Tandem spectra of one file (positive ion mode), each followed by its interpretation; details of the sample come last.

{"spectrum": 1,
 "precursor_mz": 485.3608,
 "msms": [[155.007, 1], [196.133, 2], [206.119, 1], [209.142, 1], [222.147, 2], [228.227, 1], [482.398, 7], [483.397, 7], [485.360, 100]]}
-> Composition C29H50NaO4+; not identified further. This ion alone may not settle the call. Retention 6.8 min.

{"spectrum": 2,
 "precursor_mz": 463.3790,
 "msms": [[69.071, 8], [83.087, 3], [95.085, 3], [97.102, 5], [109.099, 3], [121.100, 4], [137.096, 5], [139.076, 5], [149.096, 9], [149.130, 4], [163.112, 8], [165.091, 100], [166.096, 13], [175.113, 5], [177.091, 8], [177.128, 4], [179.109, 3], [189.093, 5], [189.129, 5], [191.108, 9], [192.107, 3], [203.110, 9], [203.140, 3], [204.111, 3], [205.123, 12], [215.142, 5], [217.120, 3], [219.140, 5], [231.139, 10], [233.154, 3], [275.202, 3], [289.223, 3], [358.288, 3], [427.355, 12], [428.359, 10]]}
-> Ion formula probably C29H51O4+. This ion alone may not settle the call. Estimated probability 0.87. Retention 6.8 min.

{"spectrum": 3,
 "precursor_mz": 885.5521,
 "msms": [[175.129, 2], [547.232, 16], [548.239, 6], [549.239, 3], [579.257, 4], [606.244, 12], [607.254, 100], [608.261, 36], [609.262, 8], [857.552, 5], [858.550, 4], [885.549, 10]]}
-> Likely formula C55H72N4O6 ([M+H]+, ion C55H73N4O6+). Class: Tetrapyrroles and derivatives. Estimated probability 0.90. Retention 9.5 min.
Ranked candidates for C55H72N4O6 [M+H]+: 30% C=CC1=C(C)C2=NC1=CC1=NC(=C(CC)C1=CO)C=c1[nH]c3c(c1C)C(=O)C(C(=O)OC)C=3C1=NC(=C2)C(C)C1CCC(=O)OCC=C(C)CCCC(C)CCCC(C)CCCC(C)C; 7% C=CC1=C(C)C2=NC1=CC1=NC(=CC3=NC4=C(C5=NC(=C2)C(C)C5CCC(=O)OCC=C(C)CCCC(C)CCCC(C)CCCC(C)C)C(O)(C(=O)OC)C(=O)C4=C3C)C(CC)=C1C; 4% C=CC1=C2C=C3N=C(C=c4[nH]c5c(c4C)C(=O)C(C(=O)OC)C=5C4=NC(=CC(=N2)C1=CO)C(C)C4CCC(=O)OCC=C(C)CCCC(C)CCCC(C)CCCC(C)C)C(CC)=C3C; 59% none of these

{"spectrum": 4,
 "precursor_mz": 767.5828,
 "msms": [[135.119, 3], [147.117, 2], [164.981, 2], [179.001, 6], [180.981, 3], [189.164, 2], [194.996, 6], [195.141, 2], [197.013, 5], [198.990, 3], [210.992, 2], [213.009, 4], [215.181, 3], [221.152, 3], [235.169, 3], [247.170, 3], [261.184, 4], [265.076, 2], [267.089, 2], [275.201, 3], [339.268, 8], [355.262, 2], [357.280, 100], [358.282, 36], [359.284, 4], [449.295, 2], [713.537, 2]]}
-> Likely CC(CCC(=O)O)C1CCC2C3C(O)CC4CC(OC(=O)CCC(C)C5CCC6C7CCC8CC(O)CCC8(C)C7CC(O)C56C)CCC4(C)C3CCC12C or a close isomer (C48H78O7, [M+H]+). Class: Steroids and steroid derivatives. A better scan would help confirm this. Estimated probability 0.89. Retention 7.7 min.
Ranked candidates for C48H78O7 [M+H]+: 12% CC(CCC(=O)OC1CCC2(C)C(C1)CC(O)C1C2CCC2(C)C(C(C)CCC(=O)O)CCC12)C1CCC2C3C(O)CC4CC(O)CCC4(C)C3CCC12C; 3% CC(CCC(=O)O)C1CCC2C3C(O)CC4CC(OC(=O)CCC(C)C5CCC6C7CCC8CC(O)CCC8(C)C7CC(O)C56C)CCC4(C)C3CCC12C; 3% CC(CCC(=O)OC1CCC2(C)C(CCC3C2CC(O)C2(C)C(C(C)CCC(=O)O)CCC32)C1)C1CCC2C3CCC4CC(O)CCC4(C)C3CC(O)C12C; 3% CC(CCC(=O)OC1CCC2(C)C(CCC3C2CC(O)C2(C)C(C(C)CCC(=O)O)CCC32)C1)C1CCC2C3C(O)CC4CC(O)CCC4(C)C3CCC12C; 79% none of these

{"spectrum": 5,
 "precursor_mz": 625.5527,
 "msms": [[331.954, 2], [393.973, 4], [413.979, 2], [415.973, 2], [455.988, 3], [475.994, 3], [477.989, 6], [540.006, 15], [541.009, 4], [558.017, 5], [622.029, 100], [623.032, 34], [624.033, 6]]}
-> Composition C37H73N2O5+; not identified further. Much of the strong signal is not assigned to this ion. Retention 8.1 min.

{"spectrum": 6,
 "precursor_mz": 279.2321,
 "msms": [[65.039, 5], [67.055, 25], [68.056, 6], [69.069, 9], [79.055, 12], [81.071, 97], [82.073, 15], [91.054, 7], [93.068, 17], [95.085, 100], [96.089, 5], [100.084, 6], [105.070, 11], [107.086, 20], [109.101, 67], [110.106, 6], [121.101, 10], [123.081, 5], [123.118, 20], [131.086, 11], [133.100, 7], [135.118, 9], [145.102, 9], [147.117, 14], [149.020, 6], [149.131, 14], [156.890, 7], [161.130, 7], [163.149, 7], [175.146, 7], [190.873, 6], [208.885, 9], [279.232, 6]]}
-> Probably FA 18:3, C18H30O2, as [M+H]+. Estimated probability 0.79. Retention 6.2 min.

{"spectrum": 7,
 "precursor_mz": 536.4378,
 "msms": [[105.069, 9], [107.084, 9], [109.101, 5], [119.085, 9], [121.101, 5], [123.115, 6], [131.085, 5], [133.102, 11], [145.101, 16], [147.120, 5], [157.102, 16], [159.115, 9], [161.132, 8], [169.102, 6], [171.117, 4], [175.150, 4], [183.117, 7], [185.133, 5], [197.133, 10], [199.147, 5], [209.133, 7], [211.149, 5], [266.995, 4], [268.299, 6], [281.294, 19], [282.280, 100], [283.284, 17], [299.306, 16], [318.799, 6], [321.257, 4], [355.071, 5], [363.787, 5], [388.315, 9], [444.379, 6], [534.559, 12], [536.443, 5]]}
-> Low-mass fragments fit 169.102 C13H13+, 157.102 C12H13+, 145.101 C11H13+, 133.102 C10H13+, 109.101 C8H13+. No formula scored well. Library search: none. Retention 9.3 min.

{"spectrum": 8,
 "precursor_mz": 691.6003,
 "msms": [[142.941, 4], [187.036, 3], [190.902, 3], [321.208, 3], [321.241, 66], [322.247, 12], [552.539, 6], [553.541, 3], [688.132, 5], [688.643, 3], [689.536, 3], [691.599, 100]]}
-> Ion formula probably C45H80NaO3+. A better scan would help confirm this. Estimated probability 0.72. Retention 10.0 min.

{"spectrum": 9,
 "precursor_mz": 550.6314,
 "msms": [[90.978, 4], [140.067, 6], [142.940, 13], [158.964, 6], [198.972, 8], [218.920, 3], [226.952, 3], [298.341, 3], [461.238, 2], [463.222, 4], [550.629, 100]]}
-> Likely inorganic or metal-containing ion. Estimated probability 0.65. Retention 10.0 min.

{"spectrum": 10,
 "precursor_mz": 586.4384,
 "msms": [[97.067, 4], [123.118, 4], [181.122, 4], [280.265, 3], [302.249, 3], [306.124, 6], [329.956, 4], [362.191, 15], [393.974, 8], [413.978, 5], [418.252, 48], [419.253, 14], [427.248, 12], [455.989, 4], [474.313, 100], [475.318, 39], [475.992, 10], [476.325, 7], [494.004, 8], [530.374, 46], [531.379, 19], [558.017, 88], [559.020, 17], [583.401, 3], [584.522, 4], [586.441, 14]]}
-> Precursor loses C4H8 to 530.374. Ion formula probably C36H61NO3P+. A better scan would help confirm this. Retention 9.5 min.

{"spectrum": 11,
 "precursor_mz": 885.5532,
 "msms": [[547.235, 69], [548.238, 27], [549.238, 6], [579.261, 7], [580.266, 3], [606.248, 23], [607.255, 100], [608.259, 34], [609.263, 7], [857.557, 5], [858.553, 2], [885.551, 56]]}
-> Likely formula C55H72N4O6 ([M+H]+, ion C55H73N4O6+). Class: Tetrapyrroles and derivatives. Estimated probability 0.90. Retention 8.9 min.
Ranked candidates for C55H72N4O6 [M+H]+: 30% C=CC1=C(C)C2=NC1=CC1=NC(=C(CC)C1=CO)C=c1[nH]c3c(c1C)C(=O)C(C(=O)OC)C=3C1=NC(=C2)C(C)C1CCC(=O)OCC=C(C)CCCC(C)CCCC(C)CCCC(C)C; 7% C=CC1=C(C)C2=NC1=CC1=NC(=CC3=NC4=C(C5=NC(=C2)C(C)C5CCC(=O)OCC=C(C)CCCC(C)CCCC(C)CCCC(C)C)C(O)(C(=O)OC)C(=O)C4=C3C)C(CC)=C1C; 4% C=CC1=C2C=C3N=C(C=c4[nH]c5c(c4C)C(=O)C(C(=O)OC)C=5C4=NC(=CC(=N2)C1=CO)C(C)C4CCC(=O)OCC=C(C)CCCC(C)CCCC(C)CCCC(C)C)C(CC)=C3C; 59% none of these
